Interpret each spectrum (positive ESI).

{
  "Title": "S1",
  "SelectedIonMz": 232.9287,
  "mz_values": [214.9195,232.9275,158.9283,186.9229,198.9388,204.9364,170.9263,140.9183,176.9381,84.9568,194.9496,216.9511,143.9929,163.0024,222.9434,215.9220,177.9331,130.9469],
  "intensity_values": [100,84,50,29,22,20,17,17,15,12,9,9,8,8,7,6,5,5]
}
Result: Reads as inorganic or metal-containing ion. A better scan would help confirm this. Retention time: 0.2 min.

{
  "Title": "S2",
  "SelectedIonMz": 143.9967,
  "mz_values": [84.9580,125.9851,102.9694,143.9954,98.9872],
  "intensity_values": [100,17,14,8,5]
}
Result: Reads as inorganic or metal-containing ion. Retention time: 0.2 min.

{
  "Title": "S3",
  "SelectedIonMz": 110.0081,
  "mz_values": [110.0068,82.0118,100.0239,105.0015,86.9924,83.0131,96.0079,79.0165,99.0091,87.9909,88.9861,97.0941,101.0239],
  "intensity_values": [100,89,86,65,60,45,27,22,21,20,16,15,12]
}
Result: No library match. No formula scored well. Losses from the precursor: CO to 82.0118. Retention time: 0.2 min.

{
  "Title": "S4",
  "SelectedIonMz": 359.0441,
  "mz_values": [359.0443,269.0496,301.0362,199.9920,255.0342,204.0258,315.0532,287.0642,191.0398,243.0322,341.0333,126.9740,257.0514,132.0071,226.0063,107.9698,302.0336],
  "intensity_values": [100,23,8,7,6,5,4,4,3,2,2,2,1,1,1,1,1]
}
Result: Tentative composition C10H8N8NaO6+. This ion alone may not settle the call. Retention time: 0.3 min.
Fragment ions: m/z 301.0362 C8H6N8NaO4+ loss of C2H2O2; m/z 315.0532 C9H8N8NaO4+ loss of CO2; m/z 341.0333 C10H6N8NaO5+ loss of H2O; m/z 359.0443 C10H8N8NaO6+ precursor

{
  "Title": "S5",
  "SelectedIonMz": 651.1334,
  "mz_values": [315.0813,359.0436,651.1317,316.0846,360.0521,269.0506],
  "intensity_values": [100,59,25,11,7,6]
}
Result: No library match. Candidate ion formulas, none certain: C32H27O15+ (score 0.29, explains 100%). Retention time: 0.3 min.

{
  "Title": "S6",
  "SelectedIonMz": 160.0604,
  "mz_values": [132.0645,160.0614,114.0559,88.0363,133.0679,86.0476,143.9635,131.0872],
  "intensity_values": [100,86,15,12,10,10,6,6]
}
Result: Ion C6H10NO4+, likely [M+H]+ of C6H9NO4; structure open. A better scan would help confirm this. Retention time: 0.3 min.
Structure candidates for C6H9NO4 [M+H]+, most likely first: 1-formyl-3-hydroxypyrrolidine-3-carboxylic acid, O=CN1CCC(O)(C(=O)O)C1, p=0.07; 2-methyl-3-oxomorpholine-2-carboxylic acid, CC1(C(=O)O)OCCNC1=O, p=0.05; 3-formyl-1,3-oxazinane-2-carboxylic acid, O=CN1CCCOC1C(=O)O, p=0.03; none of these, p=0.85
Fragment ions: m/z 114.0559 C5H8NO2+ loss of CH2O2; m/z 132.0645 C5H10NO3+ loss of CO; m/z 160.0614 C6H10NO4+ precursor

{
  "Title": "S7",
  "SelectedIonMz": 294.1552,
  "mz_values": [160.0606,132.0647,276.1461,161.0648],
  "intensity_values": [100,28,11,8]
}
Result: Ion C12H24NO7+, likely [M+H]+ of C12H23NO7; structure open. Retention time: 0.4 min.
Fragment ions: m/z 132.0647 C5H10NO3+ loss of C7H14O4; m/z 160.0606 C6H10NO4+ loss of C6H14O3

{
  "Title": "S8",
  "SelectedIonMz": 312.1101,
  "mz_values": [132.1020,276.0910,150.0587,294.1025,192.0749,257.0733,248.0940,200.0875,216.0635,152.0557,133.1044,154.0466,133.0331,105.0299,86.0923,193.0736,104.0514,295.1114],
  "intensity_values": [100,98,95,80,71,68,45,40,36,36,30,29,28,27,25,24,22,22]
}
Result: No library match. No formula scored well. Losses from the precursor: CH2O2 + H2O to 248.0940, C6H10O5 to 150.0587. Retention time: 0.4 min.

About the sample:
Organism or sample type: Homo sapiens
MS platform: maXis
Title: DrugMetabolism
Keywords: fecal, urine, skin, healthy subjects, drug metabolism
